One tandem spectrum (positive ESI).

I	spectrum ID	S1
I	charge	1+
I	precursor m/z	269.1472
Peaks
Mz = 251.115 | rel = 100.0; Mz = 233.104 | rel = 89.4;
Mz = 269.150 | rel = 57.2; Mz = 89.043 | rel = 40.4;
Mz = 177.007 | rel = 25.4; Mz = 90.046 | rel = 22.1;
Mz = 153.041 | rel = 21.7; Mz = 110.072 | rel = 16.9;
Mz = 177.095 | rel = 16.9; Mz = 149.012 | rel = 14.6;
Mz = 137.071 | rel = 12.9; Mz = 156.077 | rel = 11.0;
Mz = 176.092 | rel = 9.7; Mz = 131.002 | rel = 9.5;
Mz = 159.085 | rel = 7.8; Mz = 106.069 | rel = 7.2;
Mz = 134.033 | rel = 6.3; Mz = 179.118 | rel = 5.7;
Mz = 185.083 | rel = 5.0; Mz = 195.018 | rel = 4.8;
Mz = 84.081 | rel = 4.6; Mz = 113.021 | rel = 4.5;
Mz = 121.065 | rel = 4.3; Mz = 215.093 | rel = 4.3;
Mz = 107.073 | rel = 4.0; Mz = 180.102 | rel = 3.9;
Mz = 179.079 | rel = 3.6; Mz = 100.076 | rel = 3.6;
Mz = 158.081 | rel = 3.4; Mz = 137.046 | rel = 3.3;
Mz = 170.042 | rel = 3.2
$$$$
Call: Formula: undetermined. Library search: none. It comes off at 18 s.

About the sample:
Species: Mus musculus
Mass spectrometer: Q Exactive
Preparation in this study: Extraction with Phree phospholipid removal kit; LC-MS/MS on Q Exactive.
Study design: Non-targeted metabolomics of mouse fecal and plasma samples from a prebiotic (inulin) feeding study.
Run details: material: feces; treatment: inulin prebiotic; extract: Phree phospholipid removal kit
Project: Plasma and Fecal Samples
